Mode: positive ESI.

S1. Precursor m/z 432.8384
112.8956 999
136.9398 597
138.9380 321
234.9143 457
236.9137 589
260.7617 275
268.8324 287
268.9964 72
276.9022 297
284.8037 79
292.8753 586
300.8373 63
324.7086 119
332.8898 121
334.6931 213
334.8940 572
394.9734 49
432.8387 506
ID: Likely inorganic or metal-containing ion. (p = 0.80). Retention 23 s.

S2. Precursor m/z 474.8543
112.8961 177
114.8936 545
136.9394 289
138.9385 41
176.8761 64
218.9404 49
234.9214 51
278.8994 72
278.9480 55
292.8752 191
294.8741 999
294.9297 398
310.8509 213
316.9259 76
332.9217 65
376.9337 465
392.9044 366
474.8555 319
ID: Likely inorganic or metal-containing ion. (p = 0.80). Retention 26 s.

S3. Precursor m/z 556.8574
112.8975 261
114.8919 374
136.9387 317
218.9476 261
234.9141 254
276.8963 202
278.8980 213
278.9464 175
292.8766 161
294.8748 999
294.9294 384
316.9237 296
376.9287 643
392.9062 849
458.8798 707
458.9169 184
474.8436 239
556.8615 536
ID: Likely inorganic or metal-containing ion. (p = 0.80). Retention 26 s.

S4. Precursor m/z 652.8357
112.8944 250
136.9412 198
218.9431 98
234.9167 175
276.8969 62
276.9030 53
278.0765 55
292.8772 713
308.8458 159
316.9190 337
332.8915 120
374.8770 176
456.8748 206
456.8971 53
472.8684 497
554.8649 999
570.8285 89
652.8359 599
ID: Likely inorganic or metal-containing ion. (p = 0.80). Retention 27 s.

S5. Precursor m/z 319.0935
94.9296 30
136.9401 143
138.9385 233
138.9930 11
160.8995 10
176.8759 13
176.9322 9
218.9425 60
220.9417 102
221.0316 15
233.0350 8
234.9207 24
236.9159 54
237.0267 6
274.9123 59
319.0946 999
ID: Best ion formula, uncertain: C15H20KO5+. This ion alone may not settle the call. Retention 28 s.

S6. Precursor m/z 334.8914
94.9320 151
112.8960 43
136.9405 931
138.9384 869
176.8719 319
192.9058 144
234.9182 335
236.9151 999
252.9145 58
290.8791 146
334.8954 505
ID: Likely inorganic or metal-containing ion. (p = 0.80). Retention 28 s.

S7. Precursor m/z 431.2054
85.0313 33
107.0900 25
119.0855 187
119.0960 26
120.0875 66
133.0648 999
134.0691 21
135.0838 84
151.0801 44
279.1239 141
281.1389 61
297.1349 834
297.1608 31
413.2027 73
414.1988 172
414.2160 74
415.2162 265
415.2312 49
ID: Best ion formula, uncertain: C24H31O7+. This spectrum alone may not be enough to confirm it. (p = 0.55). Retention 38 s.
Fragment ions: 119.0855 C9H11+; 133.0648 C9H9O+; 279.1239 C15H19O5+ (loss of C9H12O2); 281.1389 C15H21O5+ (loss of C9H10O2); 297.1349 C15H21O6+ (loss of C9H10O)

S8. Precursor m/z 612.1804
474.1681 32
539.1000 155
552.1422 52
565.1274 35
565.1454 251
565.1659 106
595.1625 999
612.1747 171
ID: Unassigned. Retention 57 s.

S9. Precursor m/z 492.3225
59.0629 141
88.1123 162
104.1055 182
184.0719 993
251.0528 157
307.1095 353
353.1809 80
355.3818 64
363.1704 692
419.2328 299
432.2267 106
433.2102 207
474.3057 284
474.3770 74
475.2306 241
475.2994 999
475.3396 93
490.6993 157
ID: Formula candidates: C30H42N3O3+ (47% of fragment height). If C30H42N3O3+: fragment formulas: 475.2994 C30H39N2O3+, 419.2328 C26H31N2O3+, 363.1704 C22H23N2O3+, 307.1095 C18H15N2O3+, 184.0719 C7H10N3O3+, 88.1123 C5H14N+. Retention 64 s.

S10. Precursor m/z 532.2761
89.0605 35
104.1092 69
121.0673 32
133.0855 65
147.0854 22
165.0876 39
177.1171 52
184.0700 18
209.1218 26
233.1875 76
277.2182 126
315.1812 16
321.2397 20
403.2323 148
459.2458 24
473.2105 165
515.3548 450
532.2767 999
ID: Mass differences fit C5H7NO3 to 403.2323. By mass alone: 89.0605 C4H9O2+. Retention 70 s.

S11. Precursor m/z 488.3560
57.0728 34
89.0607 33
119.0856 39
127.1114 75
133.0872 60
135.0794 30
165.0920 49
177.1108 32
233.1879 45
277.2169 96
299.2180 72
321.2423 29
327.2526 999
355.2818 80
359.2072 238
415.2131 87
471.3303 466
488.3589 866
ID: Mass differences fit NH3 to 471.3303. Retention 72 s.

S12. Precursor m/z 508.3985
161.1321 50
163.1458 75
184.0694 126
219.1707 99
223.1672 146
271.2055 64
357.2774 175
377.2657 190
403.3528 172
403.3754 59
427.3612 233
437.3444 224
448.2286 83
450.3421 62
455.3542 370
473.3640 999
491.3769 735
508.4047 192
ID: Best ion formula, uncertain: C30H54NO5+. This ion alone may not settle the call. (p = 0.70). Retention 72 s.
Fragment ions: 161.1321 C12H17+; 271.2055 C19H27O+; 437.3444 C30H45O2+ (loss of H9NO3); 455.3542 C30H47O3+ (loss of 2 H2O + NH3); 473.3640 C30H49O4+ (loss of H2O + NH3); 491.3769 C30H51O5+ (loss of NH3); 508.4047 C30H54NO5+ (precursor)

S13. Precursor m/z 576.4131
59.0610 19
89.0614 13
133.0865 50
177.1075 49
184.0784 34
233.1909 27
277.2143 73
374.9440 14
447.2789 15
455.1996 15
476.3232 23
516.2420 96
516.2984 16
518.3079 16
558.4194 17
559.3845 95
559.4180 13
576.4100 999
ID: Best ion formula, uncertain: C30H58NO9+. This spectrum alone may not be enough to confirm it. Retention 73 s.

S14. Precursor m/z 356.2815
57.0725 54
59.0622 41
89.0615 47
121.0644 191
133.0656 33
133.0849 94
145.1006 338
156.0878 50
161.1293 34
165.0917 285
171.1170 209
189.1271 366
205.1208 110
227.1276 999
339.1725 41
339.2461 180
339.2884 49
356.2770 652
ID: Formula candidates: C20H38NO4+ (55% of fragment height). Retention 76 s.

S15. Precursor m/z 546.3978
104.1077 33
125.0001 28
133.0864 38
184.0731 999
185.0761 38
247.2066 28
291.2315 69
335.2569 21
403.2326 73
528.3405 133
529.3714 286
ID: Mass differences fit NH3 to 529.3714. Retention 84 s.

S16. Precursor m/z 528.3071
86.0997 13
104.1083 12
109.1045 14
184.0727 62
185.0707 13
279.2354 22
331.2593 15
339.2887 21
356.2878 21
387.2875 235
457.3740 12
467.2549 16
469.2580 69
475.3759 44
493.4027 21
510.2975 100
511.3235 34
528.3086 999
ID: Best ion formula, uncertain: C27H47NO7P+. Class: Glycerophospholipids. (p = 0.76). Retention 89 s.
Fragment ions: 184.0727 C5H15NO4P+; 339.2887 C21H39O3+ (loss of C6H8NO4P); 387.2875 C25H39O3+ (loss of C2H8NO4P); 467.2549 C25H40O6P+ (loss of C2H7NO); 469.2580 C24H40NO6P+•; 510.2975 C27H45NO6P+ (loss of H2O); 528.3086 C27H47NO7P+ (precursor)

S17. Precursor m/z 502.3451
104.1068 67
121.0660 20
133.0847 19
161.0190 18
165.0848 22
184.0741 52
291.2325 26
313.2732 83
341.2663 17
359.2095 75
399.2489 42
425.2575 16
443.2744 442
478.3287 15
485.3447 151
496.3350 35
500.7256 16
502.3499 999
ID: Mass differences fit C3H9N to 443.2744. By mass alone: 104.1068 C5H14NO+. Commonly read as 104.1068 (choline), though other structures fit. Retention 94 s.

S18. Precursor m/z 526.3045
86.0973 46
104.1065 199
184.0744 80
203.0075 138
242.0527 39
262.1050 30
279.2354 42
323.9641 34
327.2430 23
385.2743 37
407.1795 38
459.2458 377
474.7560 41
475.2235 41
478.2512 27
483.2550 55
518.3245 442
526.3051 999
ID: By mass alone: 104.1065 C5H14NO+, 86.0973 C5H12N+. Commonly read as 104.1065 (choline), though other structures fit. Retention 95 s.

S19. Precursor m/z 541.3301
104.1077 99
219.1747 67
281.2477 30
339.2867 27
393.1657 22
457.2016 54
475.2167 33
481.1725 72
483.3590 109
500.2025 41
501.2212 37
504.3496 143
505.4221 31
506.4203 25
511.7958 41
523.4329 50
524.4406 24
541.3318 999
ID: By mass alone: 104.1077 C5H14NO+. Commonly read as 104.1077 (choline), though other structures fit. Retention 110 s.

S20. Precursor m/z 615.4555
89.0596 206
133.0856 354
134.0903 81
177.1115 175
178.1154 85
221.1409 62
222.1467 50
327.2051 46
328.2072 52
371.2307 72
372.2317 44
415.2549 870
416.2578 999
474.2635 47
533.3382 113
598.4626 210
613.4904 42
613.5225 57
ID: Best ion formula, uncertain: C36H64NaO6+. This ion alone may not settle the call. Retention 118 s.

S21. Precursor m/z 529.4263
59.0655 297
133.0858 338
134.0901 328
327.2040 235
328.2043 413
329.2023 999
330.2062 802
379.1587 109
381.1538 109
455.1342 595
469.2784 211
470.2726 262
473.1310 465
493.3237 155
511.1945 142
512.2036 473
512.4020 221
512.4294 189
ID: Mass differences fit NH3 to 512.4020. Retention 126 s.

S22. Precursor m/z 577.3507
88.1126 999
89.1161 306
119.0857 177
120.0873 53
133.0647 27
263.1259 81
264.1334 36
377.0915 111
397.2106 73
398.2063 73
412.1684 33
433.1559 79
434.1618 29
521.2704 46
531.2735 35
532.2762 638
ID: By mass alone: 119.0857 C9H11+, 88.1126 C5H14N+. Retention 128 s.

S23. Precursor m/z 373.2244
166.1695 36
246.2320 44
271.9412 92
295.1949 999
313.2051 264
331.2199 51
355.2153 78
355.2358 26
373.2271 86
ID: Formula candidates: C18H34N2O4P+ (64% of fragment height). Mass differences fit C2H4O2 to 313.2051. Retention 134 s.

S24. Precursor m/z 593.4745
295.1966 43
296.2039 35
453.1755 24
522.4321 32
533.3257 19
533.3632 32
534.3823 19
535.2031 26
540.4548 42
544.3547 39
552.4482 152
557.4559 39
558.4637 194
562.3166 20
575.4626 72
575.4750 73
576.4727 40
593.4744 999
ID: Mass differences fit H2O to 575.4626, 2 H2O to 557.4559. Retention 139 s.

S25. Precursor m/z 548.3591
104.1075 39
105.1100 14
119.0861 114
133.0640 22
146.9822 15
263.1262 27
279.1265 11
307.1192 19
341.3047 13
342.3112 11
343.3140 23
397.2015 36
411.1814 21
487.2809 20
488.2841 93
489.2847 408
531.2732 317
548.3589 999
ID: A weak lead: LPC 18:0, C26H54NO7P, [M+Na]+. The selected precursor is its M+2 isotope peak. (p = 0.67). Retention 141 s.

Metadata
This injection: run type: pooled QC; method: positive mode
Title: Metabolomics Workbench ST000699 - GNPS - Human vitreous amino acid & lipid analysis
Tags: Metabolomics Workbench, ST000699, MS analysis
Repository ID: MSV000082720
